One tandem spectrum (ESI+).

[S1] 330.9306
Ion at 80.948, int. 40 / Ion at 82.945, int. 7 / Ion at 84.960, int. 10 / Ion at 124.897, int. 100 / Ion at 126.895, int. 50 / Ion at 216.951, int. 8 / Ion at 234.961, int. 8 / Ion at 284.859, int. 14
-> Likely inorganic or metal-containing ion. (p = 0.65). Retention time: 0.6 min.

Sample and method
Source given for the study: environmental samples
Mass spectrometer: Q Exactive
Method: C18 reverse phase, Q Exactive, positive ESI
Extract: solid phase extraction (PPL), methanol
Material: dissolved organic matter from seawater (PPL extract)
Project: Lab ETNP 2017 and 2018
Tags: DOM, marine metabolomes
